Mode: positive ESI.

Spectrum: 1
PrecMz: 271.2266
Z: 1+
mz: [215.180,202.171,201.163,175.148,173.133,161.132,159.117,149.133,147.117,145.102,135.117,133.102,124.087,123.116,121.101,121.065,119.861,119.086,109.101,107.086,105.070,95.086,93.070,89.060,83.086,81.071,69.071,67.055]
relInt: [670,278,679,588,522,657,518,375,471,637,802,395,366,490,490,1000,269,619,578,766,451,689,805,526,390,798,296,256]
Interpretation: Ion C16H31O3+, likely [M+H]+ of C16H30O3; structure open. Elutes at 384 s.
Peak formulas, by exact mass: m/z 67.055 C5H7+; m/z 69.071 C5H9+; m/z 81.071 C6H9+; m/z 83.086 C6H11+; m/z 93.070 C7H9+; m/z 95.086 C7H11+; m/z 105.070 C8H9+; m/z 107.086 C8H11+; m/z 109.101 C8H13+; m/z 119.086 C9H11+; m/z 121.065 C8H9O+; m/z 121.101 C9H13+; m/z 123.116 C9H15+; m/z 133.102 C10H13+; m/z 135.117 C10H15+; m/z 145.102 C11H13+; m/z 147.117 C11H15+; m/z 149.133 C11H17+; m/z 173.133 C13H17+ (C3H14O3 lost); m/z 175.148 C13H19+ (C3H12O3 lost); m/z 201.163 C15H21+ (CH10O3 lost); m/z 202.171 C15H22+•

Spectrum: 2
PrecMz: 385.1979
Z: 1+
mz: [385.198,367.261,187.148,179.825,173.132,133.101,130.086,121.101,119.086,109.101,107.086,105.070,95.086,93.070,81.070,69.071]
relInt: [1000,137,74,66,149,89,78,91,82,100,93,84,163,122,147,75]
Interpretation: Ion formula probably C21H30NaO5+. Elutes at 321 s.
Peak formulas, by exact mass: m/z 69.071 C5H9+; m/z 81.070 C6H9+; m/z 93.070 C7H9+; m/z 95.086 C7H11+; m/z 105.070 C8H9+; m/z 107.086 C8H11+; m/z 109.101 C8H13+; m/z 119.086 C9H11+; m/z 121.101 C9H13+; m/z 133.101 C10H13+; m/z 173.132 C13H17+; m/z 187.148 C14H19+; m/z 385.198 C21H30NaO5+ precursor

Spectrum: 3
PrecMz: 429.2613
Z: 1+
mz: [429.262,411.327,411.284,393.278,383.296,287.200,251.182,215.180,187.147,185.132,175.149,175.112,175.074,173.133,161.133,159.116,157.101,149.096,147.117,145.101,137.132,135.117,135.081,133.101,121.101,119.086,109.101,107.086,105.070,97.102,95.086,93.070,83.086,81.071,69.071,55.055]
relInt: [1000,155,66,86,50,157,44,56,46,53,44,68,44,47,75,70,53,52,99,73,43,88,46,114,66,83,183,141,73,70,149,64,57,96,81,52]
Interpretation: Ion formula probably C24H38NaO5+. Elutes at 323 s.
Peak formulas, by exact mass: m/z 55.055 C4H7+; m/z 69.071 C5H9+; m/z 81.071 C6H9+; m/z 83.086 C6H11+; m/z 93.070 C7H9+; m/z 95.086 C7H11+; m/z 97.102 C7H13+; m/z 105.070 C8H9+; m/z 107.086 C8H11+; m/z 109.101 C8H13+; m/z 119.086 C9H11+; m/z 121.101 C9H13+; m/z 133.101 C10H13+; m/z 135.081 C9H11O+; m/z 135.117 C10H15+; m/z 137.132 C10H17+; m/z 145.101 C11H13+; m/z 147.117 C11H15+; m/z 149.096 C10H13O+; m/z 157.101 C12H13+; m/z 159.116 C12H15+; m/z 161.133 C12H17+; m/z 173.133 C13H17+; m/z 175.112 C12H15O+; m/z 175.149 C13H19+; m/z 187.147 C14H19+; m/z 215.180 C16H23+; m/z 287.200 C19H27O2+; m/z 429.262 C24H38NaO5+ precursor

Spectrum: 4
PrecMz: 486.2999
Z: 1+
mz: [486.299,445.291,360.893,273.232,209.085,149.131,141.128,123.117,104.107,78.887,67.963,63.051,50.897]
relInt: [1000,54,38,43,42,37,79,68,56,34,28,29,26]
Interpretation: Ion formula probably C27H45NNaO3S+. This ion alone may not settle the call. Elutes at 323 s.

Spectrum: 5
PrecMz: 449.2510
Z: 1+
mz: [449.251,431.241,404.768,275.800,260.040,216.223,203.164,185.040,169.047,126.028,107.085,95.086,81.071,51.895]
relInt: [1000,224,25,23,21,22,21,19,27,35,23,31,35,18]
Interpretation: Ion formula probably C23H38NaO7+. Elutes at 312 s.
Peak formulas, by exact mass: m/z 81.071 C6H9+; m/z 95.086 C7H11+; m/z 107.085 C8H11+; m/z 169.047 C6H10NaO4+; m/z 203.164 C11H23O3+; m/z 431.241 C23H36NaO6+ (H2O lost); m/z 449.251 C23H38NaO7+ precursor

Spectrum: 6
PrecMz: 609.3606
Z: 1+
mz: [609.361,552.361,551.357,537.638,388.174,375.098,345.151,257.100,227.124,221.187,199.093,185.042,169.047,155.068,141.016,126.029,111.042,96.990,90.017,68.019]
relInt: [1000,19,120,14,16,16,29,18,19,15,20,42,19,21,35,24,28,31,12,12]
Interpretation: Ion formula probably C31H54NaO10+. Elutes at 412 s.
Peak formulas, by exact mass: m/z 96.990 C2H2NaO3+; m/z 111.042 C4H8NaO2+; m/z 141.016 C4H6NaO4+; m/z 155.068 C6H12NaO3+; m/z 169.047 C6H10NaO4+; m/z 185.042 C6H10NaO5+; m/z 221.187 C13H26NaO+; m/z 257.100 C10H18NaO6+; m/z 345.151 C14H26NaO8+; m/z 388.174 C18H28O9+•; m/z 609.361 C31H54NaO10+ precursor

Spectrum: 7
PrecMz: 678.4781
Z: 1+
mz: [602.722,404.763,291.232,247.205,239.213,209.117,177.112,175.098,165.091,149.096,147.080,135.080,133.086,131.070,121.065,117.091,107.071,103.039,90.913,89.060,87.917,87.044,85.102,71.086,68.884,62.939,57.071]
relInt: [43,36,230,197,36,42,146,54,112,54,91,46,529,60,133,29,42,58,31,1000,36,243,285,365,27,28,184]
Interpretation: [M+NH4]+ of C35H64O11; a weak lead is CC(C)CCCCCCc1ccc(OCCOCCOCCOCCOCCOCCOCCOCCOCCOCCO)cc1 or something close to it. Class: Phenol ethers. Elutes at 410 s.
Peak formulas, by exact mass: m/z 57.071 C4H9+; m/z 71.086 C5H11+; m/z 85.102 C6H13+; m/z 87.044 C4H7O2+; m/z 89.060 C4H9O2+; m/z 103.039 C4H7O3+; m/z 107.071 C4H11O3+; m/z 121.065 C8H9O+; m/z 131.070 C6H11O3+; m/z 133.086 C6H13O3+; m/z 135.080 C9H11O+; m/z 147.080 C10H11O+; m/z 149.096 C10H13O+; m/z 165.091 C10H13O2+; m/z 175.098 C8H15O4+; m/z 177.112 C8H17O4+; m/z 209.117 C12H17O3+; m/z 247.205 C17H27O+; m/z 291.232 C19H31O2+
Possible structures for C35H64O11 [M+NH4]+ (probability): CCCCCCCCCc1ccc(OCCOCCOCCOCCOCCOCCOCCOCCOCCOCCO)cc1 0.29; CCCCCCC(C)(C)c1ccc(OCCOCCOCCOCCOCCOCCOCCOCCOCCOCCO)cc1 0.14; CC(C)C(C)CC(C)(C)c1ccc(OCCOCCOCCOCCOCCOCCOCCOCCOCCOCCO)cc1 0.06; CC(C)CCCCCCc1ccc(OCCOCCOCCOCCOCCOCCOCCOCCOCCOCCO)cc1 0.03; other 0.48

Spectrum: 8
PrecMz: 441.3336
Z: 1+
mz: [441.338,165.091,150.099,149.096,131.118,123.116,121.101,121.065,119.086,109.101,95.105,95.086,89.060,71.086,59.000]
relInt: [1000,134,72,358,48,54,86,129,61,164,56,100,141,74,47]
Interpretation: By mass alone: 149.096 C10H13O+, 131.118 C6H15N2O+, 121.101 C9H13+, 121.065 C8H9O+, 119.086 C9H11+, 109.101 C8H13+, 95.086 C7H11+, 89.060 C4H9O2+, 71.086 C5H11+. Formula candidates: C24H45N2O5+ (83% of fragment height); C27H46NaO3+ (73% of fragment height). Elutes at 415 s.

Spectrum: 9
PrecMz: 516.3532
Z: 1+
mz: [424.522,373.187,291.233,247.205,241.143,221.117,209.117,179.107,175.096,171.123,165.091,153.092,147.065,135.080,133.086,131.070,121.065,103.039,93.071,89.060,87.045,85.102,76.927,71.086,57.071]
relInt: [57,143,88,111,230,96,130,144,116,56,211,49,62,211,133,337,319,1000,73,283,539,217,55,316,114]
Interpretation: [M+NH4]+ of C27H46O8; a weak lead is CCCCCCCCCc1ccc(OCCOCCOCCOCCOCCOCC(=O)O)cc1 or something close to it. Elutes at 413 s.
Peak formulas, by exact mass: m/z 57.071 C4H9+; m/z 71.086 C5H11+; m/z 85.102 C6H13+; m/z 87.045 C4H7O2+; m/z 93.071 C7H9+; m/z 103.039 C4H7O3+; m/z 121.065 C8H9O+; m/z 131.070 C6H11O3+; m/z 135.080 C9H11O+; m/z 147.065 C6H11O4+; m/z 153.092 C9H13O2+; m/z 165.091 C10H13O2+; m/z 175.096 C8H15O4+; m/z 179.107 C11H15O2+; m/z 209.117 C12H17O3+; m/z 221.117 C13H17O3+; m/z 241.143 C13H21O4+; m/z 247.205 C17H27O+; m/z 291.233 C19H31O2+; m/z 373.187 C18H29O8+
Possible structures for C27H46O8 [M+NH4]+ (probability): CCCCCCCCCc1ccc(OCCOCCOCCOCCOCCOCC(=O)O)cc1 0.42; CCC(C)CCC(CC)c1ccc(OCCOCCOCCOCCOCCOCC(=O)O)cc1 0.08; other 0.50

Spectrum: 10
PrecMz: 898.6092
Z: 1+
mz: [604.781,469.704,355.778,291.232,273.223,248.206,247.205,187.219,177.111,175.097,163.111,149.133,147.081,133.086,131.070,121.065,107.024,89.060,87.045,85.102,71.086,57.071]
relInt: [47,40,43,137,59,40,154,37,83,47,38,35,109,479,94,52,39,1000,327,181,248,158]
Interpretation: [M+NH4]+ of C45H84O16; a weak lead is CCCCCCCCCc1ccc(OCCOCCOCCOCCOCCOCCOCCOCCOCCOCCOCCOCCOCCOCCOCCO)cc1 or something close to it. Elutes at 405 s.
Peak formulas, by exact mass: m/z 57.071 C4H9+; m/z 71.086 C5H11+; m/z 85.102 C6H13+; m/z 87.045 C4H7O2+; m/z 89.060 C4H9O2+; m/z 121.065 C8H9O+; m/z 131.070 C6H11O3+; m/z 133.086 C6H13O3+; m/z 147.081 C10H11O+; m/z 175.097 C8H15O4+; m/z 177.111 C8H17O4+; m/z 247.205 C17H27O+; m/z 291.232 C19H31O2+
Possible structures for C45H84O16 [M+NH4]+ (probability): CCCCCCCCCc1ccc(OCCOCCOCCOCCOCCOCCOCCOCCOCCOCCOCCOCCOCCOCCOCCO)cc1 0.38; CCCCCCCCCc1ccccc1OCCOCCOCCOCCOCCOCCOCCOCCOCCOCCOCCOCCOCCOCCOCCO 0.06; CCC(C)CCC(CC)c1ccc(OCCOCCOCCOCCOCCOCCOCCOCCOCCOCCOCCOCCOCCOCCOCCO)cc1 0.04; CCCCCCC(C)(C)c1ccc(OCCOCCOCCOCCOCCOCCOCCOCCOCCOCCOCCOCCOCCOCCOCCO)cc1 0.04; CCCCCC(C)(CC)c1ccc(OCCOCCOCCOCCOCCOCCOCCOCCOCCOCCOCCOCCOCCOCCOCCO)cc1 0.03; other 0.45

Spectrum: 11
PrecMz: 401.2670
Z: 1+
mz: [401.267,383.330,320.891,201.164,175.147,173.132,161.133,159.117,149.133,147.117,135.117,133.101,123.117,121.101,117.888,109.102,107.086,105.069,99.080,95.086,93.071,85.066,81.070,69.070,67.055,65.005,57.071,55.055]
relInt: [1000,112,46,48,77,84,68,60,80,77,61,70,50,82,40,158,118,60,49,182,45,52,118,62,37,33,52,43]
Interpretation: Ion formula probably C25H37O4+. A better scan would help confirm this. Elutes at 322 s.
Peak formulas, by exact mass: m/z 55.055 C4H7+; m/z 57.071 C4H9+; m/z 67.055 C5H7+; m/z 69.070 C5H9+; m/z 81.070 C6H9+; m/z 85.066 C5H9O+; m/z 93.071 C7H9+; m/z 95.086 C7H11+; m/z 99.080 C6H11O+; m/z 105.069 C8H9+; m/z 107.086 C8H11+; m/z 109.102 C8H13+; m/z 121.101 C9H13+; m/z 123.117 C9H15+; m/z 133.101 C10H13+; m/z 135.117 C10H15+; m/z 147.117 C11H15+; m/z 149.133 C11H17+; m/z 159.117 C12H15+; m/z 161.133 C12H17+; m/z 173.132 C13H17+; m/z 201.164 C15H21+; m/z 401.267 C25H37O4+ precursor

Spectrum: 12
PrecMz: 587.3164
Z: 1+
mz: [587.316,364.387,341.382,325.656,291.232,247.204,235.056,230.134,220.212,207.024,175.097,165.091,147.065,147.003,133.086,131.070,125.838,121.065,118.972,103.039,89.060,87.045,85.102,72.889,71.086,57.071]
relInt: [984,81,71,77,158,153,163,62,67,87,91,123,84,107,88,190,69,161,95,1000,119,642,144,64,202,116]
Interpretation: By mass alone: 147.065 C6H11O4+, 133.086 C6H13O3+, 131.070 C6H11O3+, 121.065 C8H9O+, 103.039 C4H7O3+, 89.060 C4H9O2+, 87.045 C4H7O2+, 85.102 C6H13+, 71.086 C5H11+. Elutes at 413 s.

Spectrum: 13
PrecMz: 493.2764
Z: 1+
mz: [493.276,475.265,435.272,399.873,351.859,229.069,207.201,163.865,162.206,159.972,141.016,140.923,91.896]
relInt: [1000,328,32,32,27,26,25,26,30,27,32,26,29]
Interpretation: Ion formula probably C25H42NaO8+. Elutes at 311 s.
Peak formulas, by exact mass: m/z 141.016 C4H6NaO4+; m/z 229.069 C8H14NaO6+; m/z 435.272 C23H40NaO6+ (C2H2O2 lost); m/z 475.265 C25H40NaO7+ (H2O lost); m/z 493.276 C25H42NaO8+ precursor

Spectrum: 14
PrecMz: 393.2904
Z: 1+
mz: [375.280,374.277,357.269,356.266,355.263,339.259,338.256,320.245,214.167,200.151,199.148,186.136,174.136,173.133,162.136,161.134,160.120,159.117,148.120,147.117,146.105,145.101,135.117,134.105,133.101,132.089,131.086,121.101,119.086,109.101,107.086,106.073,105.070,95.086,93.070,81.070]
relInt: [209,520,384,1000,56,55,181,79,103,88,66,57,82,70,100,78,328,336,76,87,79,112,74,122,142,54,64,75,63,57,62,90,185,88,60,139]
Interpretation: By mass alone: 173.133 C13H17+, 159.117 C12H15+, 147.117 C11H15+, 145.101 C11H13+, 135.117 C10H15+, 133.101 C10H13+, 131.086 C10H11+, 121.101 C9H13+, 119.086 C9H11+, 109.101 C8H13+, 107.086 C8H11+, 105.070 C8H9+, 95.086 C7H11+, 93.070 C7H9+, 81.070 C6H9+. Elutes at 316 s.

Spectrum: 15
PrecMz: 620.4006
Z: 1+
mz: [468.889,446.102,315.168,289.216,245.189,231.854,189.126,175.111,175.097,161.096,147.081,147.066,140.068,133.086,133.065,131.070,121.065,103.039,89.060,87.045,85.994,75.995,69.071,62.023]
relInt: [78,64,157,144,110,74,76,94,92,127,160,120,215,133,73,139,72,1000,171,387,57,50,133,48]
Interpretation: Ion C31H58NO11+, likely [M+NH4]+ of C31H54O11; structure open. Elutes at 317 s.
Peak formulas, by exact mass: m/z 69.071 C5H9+; m/z 87.045 C4H7O2+; m/z 89.060 C4H9O2+; m/z 103.039 C4H7O3+; m/z 121.065 C8H9O+; m/z 131.070 C6H11O3+; m/z 133.065 C9H9O+; m/z 133.086 C6H13O3+; m/z 147.066 C6H11O4+; m/z 147.081 C10H11O+; m/z 161.096 C11H13O+; m/z 175.097 C8H15O4+; m/z 175.111 C12H15O+; m/z 289.216 C19H29O2+; m/z 315.168 C15H25NO6+•
Possible structures for C31H54O11 [M+NH4]+ (probability): O=C(O)COCCOCCOCCOCCOCCOCCOCCOc1ccc(CCCCCCCCCO)cc1 (in silico) 0.15; other 0.85

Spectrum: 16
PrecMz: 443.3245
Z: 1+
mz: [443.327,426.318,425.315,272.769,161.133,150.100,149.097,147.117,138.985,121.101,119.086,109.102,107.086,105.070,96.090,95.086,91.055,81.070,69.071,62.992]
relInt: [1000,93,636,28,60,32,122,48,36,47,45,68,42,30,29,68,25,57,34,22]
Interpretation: Losses from the precursor: H2O to 425.315. By mass alone: 161.133 C12H17+, 149.097 C10H13O+, 147.117 C11H15+, 121.101 C9H13+, 119.086 C9H11+, 109.102 C8H13+, 107.086 C8H11+, 95.086 C7H11+, 81.070 C6H9+, 69.071 C5H9+. Formula candidates: C25H44N2NaO3+ (76% of fragment height). Elutes at 331 s.

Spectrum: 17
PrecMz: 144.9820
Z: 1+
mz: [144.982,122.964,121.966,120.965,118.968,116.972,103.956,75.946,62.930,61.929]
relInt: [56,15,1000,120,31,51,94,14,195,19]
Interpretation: Likely inorganic or metal-containing ion. Elutes at 586 s.

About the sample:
Organism: Rattus norvegicus
Instrument: Q Exactive
Preparation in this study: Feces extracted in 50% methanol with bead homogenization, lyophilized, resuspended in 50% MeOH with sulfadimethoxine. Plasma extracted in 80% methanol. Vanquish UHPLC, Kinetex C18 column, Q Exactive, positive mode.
Run details: time: time point 3; method: C18 reverse phase, positive mode, Q Exactive; latitude and longitude as deposited: 42.06 N, 87.67 W; treatment: prebiotic diet (GOS and polydextrose); material: feces; sleep: ad libitum; extract: methanol-water methanol-water (1:1); strain: Sprague Dawley
Project: ONR Primary - Stool and Plasma
MassIVE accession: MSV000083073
